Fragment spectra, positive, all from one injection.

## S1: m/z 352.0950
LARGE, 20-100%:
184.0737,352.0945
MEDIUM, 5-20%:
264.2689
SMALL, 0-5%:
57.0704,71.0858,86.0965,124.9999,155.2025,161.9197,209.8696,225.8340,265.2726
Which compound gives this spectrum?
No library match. No confident formula. By mass alone: 86.0965 C5H12N+, 57.0704 C4H9+. Eluted at 4.8 min.

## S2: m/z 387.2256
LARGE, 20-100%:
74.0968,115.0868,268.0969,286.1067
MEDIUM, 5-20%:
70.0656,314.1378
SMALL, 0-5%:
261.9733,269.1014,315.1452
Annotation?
Likely formula C22H30N2O4 ([M+H]+, ion C22H31N2O4+). Estimated probability 0.88. Eluted at 4.8 min.
Fragment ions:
70.0656 = C4H8N+
74.0968 = C4H12N+
115.0868 = C5H11N2O+
286.1067 = C16H16NO4+
314.1378 = C18H20NO4+ loss of C4H11N

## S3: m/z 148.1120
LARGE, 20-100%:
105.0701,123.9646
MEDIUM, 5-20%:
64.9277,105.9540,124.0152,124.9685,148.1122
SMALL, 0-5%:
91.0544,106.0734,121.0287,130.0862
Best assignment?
Ion formula C10H14N+; adduct and structure open. Some main peaks are unassigned, so the spectrum may be mixed. Eluted at 4.9 min.

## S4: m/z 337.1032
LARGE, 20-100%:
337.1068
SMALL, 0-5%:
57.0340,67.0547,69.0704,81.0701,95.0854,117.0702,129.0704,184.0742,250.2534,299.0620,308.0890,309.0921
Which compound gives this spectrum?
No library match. No confident formula. By mass alone: 129.0704 C10H9+, 117.0702 C9H9+, 95.0854 C7H11+, 81.0701 C6H9+, 69.0704 C5H9+, 67.0547 C5H7+, 57.0340 C3H5O+. Eluted at 5.0 min.

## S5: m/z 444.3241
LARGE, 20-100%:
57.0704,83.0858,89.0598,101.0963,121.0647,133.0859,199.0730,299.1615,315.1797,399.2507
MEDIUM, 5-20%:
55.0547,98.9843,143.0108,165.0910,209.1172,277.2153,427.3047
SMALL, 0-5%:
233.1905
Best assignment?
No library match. No confident formula. By mass alone: 101.0963 C6H13O+, 89.0598 C4H9O2+, 83.0858 C6H11+, 57.0704 C4H9+, 55.0547 C4H7+. Commonly read as 89.0598 (polyethylene glycol unit), though other structures fit. Eluted at 5.3 min.

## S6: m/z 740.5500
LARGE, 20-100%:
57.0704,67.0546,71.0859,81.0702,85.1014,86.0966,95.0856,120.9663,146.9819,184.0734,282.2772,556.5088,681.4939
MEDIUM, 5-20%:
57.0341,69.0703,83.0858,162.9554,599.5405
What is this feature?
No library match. No confident formula. By mass alone: 95.0856 C7H11+, 86.0966 C5H12N+, 85.1014 C6H13+, 83.0858 C6H11+, 81.0702 C6H9+, 71.0859 C5H11+, 69.0703 C5H9+, 67.0546 C5H7+, 57.0704 C4H9+, 57.0341 C3H5O+. Eluted at 5.3 min.

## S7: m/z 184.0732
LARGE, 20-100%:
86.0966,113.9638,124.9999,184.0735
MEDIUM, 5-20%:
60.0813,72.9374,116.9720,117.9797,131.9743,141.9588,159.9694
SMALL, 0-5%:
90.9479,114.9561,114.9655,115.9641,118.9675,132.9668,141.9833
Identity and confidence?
Ion formula C5H15NO4P+; adduct and structure open. May be an in-source fragment. Eluted at 5.5 min.

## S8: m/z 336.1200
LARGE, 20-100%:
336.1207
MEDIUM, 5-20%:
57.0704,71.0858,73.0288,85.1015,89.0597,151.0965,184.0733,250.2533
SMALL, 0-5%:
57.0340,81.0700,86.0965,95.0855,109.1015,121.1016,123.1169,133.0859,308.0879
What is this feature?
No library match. Tentative formulas, best first: C15H18N3O6+, score 0.09. Precursor loses C2H4 to 308.0879. By mass alone: 123.1169 C9H15+, 121.1016 C9H13+, 109.1015 C8H13+, 95.0855 C7H11+, 89.0597 C4H9O2+, 86.0965 C5H12N+, 85.1015 C6H13+, 81.0700 C6H9+, 73.0288 C3H5O2+, 71.0858 C5H11+, 57.0704 C4H9+, 57.0340 C3H5O+. Commonly read as 89.0597 (polyethylene glycol unit), though other structures fit. Eluted at 5.6 min.

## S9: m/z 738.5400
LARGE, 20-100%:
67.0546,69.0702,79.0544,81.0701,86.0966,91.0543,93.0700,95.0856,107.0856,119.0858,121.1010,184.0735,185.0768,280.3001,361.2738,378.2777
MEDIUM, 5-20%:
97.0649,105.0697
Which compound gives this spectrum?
A weak lead: PC O-34:5, C42H76NO7P, [M+H]+. This scan alone may not settle the call. Estimated probability 0.53. Eluted at 5.6 min.
Fragment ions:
67.0546 = C5H7+
69.0702 = C5H9+
79.0544 = C6H7+
81.0701 = C6H9+
86.0966 = C5H12N+
91.0543 = C7H7+
93.0700 = C7H9+
95.0856 = C7H11+
97.0649 = C6H9O+
105.0697 = C8H9+
107.0856 = C8H11+
119.0858 = C9H11+
121.1010 = C9H13+
184.0735 = C5H15NO4P+
280.3001 = C19H38N+
361.2738 = C23H37O3+
378.2777 = C19H41NO4P+

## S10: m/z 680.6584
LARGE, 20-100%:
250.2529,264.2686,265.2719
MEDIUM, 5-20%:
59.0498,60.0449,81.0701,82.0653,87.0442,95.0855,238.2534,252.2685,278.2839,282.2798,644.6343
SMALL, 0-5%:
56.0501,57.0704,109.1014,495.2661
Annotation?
Likely formula C43H85NO4 ([M+H]+, ion C43H86NO4+). Likely class: Sphingolipids. Estimated probability 0.96. Eluted at 5.9 min.
Fragment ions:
57.0704 = C4H9+
59.0498 = C3H7O+
60.0449 = C2H6NO+
81.0701 = C6H9+
82.0653 = C5H8N+
87.0442 = C4H7O2+
95.0855 = C7H11+
109.1014 = C8H13+
238.2534 = C16H32N+
250.2529 = C17H32N+
252.2685 = C17H34N+
264.2686 = C18H34N+
278.2839 = C19H36N+
282.2798 = C18H36NO+
644.6343 = C43H82NO2+ loss of 2 H2O

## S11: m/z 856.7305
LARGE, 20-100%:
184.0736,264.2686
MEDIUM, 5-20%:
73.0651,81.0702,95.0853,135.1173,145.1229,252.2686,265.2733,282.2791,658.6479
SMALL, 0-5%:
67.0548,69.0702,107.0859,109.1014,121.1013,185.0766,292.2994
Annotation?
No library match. No confident formula. By mass alone: 145.1229 C8H17O2+, 135.1173 C10H15+, 95.0853 C7H11+, 81.0702 C6H9+, 73.0651 C4H9O+. Eluted at 6.0 min.

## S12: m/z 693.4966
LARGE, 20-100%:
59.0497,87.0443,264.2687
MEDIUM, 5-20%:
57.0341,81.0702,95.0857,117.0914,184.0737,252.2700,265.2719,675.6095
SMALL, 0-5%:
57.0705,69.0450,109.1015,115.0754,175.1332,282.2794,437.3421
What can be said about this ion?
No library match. Tentative formulas, best first: C39H70N2O6P+, score 0.09. By mass alone: 117.0914 C6H13O2+, 95.0857 C7H11+, 87.0443 C4H7O2+, 81.0702 C6H9+, 59.0497 C3H7O+, 57.0341 C3H5O+. Eluted at 6.3 min.

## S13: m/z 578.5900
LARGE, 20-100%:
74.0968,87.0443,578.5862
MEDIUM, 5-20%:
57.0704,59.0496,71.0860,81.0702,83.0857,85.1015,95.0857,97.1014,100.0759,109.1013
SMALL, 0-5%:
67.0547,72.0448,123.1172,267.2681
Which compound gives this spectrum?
Ion formula probably C38H76NO2+. The call may need more than this one scan. Estimated probability 0.66. Eluted at 6.6 min.
Fragment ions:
57.0704 = C4H9+
59.0496 = C3H7O+
71.0860 = C5H11+
72.0448 = C3H6NO+
74.0968 = C4H12N+
81.0702 = C6H9+
83.0857 = C6H11+
85.1015 = C6H13+
87.0443 = C4H7O2+
95.0857 = C7H11+
97.1014 = C7H13+
100.0759 = C5H10NO+
109.1013 = C8H13+
578.5862 = C38H76NO2+ (precursor)

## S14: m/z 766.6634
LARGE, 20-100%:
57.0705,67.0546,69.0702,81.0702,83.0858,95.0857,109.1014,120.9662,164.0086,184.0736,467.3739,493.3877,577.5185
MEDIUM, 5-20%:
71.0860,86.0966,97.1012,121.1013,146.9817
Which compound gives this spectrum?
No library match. No confident formula. By mass alone: 121.1013 C9H13+, 109.1014 C8H13+, 97.1012 C7H13+, 95.0857 C7H11+, 86.0966 C5H12N+, 83.0858 C6H11+, 81.0702 C6H9+, 71.0860 C5H11+, 69.0702 C5H9+, 67.0546 C5H7+, 57.0705 C4H9+. Eluted at 6.9 min.

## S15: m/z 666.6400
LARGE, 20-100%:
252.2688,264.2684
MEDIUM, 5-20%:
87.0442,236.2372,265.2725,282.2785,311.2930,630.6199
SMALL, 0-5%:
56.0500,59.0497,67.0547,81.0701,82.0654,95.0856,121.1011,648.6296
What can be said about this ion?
Likely the lipid Cer 42:1;O3 (C42H83NO4, [M+H]+). Estimated probability 0.86. Eluted at 6.9 min.
Fragment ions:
59.0497 = C3H7O+
82.0654 = C5H8N+
87.0442 = C4H7O2+
95.0856 = C7H11+
236.2372 = C16H30N+
252.2688 = C17H34N+
264.2684 = C18H34N+
282.2785 = C18H36NO+
630.6199 = C42H80NO2+ loss of 2 H2O

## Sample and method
Species: Homo sapiens
Instrument: Q Exactive
Preparation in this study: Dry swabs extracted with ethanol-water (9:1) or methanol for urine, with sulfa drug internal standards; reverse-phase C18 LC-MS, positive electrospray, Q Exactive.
Method: C18 positive ESI, Q Exactive
Study: Amerindians UrbanizationGradient
Repository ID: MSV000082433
